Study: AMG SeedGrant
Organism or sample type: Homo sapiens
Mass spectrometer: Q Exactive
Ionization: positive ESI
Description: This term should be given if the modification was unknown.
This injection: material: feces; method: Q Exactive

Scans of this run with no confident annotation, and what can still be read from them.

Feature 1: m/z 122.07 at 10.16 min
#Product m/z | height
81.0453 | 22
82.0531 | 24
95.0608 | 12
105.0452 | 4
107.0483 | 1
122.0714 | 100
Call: Small ions: 105.0452 C6H5N2+, 95.0608 C5H7N2+, 81.0453 C4H5N2+.

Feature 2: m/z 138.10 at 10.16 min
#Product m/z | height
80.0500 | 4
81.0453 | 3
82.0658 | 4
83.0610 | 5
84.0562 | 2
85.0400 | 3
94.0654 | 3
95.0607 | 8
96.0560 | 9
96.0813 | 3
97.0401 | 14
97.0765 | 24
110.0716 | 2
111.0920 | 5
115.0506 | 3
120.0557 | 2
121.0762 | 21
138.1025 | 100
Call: No annotation.

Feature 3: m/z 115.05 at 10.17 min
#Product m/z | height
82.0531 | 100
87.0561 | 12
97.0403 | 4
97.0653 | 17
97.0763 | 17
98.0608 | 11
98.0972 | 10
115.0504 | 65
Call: No annotation.

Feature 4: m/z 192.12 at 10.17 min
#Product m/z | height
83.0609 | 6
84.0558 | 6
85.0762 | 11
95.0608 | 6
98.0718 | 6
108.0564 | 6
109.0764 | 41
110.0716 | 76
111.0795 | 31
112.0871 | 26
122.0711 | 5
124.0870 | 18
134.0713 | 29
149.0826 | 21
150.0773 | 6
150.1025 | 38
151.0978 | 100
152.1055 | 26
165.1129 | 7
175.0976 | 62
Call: Unassigned.

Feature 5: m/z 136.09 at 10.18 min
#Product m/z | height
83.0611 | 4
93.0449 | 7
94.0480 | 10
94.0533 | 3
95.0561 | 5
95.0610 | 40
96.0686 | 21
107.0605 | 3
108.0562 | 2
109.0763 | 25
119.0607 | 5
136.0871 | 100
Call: No confident match or formula.

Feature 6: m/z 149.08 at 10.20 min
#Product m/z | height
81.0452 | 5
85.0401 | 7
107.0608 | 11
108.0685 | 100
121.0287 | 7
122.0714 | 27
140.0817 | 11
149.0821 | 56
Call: Small ions: 81.0452 C4H5N2+.

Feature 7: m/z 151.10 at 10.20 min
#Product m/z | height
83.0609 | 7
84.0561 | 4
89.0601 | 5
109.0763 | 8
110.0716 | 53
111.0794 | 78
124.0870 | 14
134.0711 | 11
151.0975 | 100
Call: Small ions: 109.0763 C6H9N2+, 83.0609 C4H7N2+.

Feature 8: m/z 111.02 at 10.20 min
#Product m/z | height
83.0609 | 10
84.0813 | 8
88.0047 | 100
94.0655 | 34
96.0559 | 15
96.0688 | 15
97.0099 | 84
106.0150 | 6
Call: Not annotated.
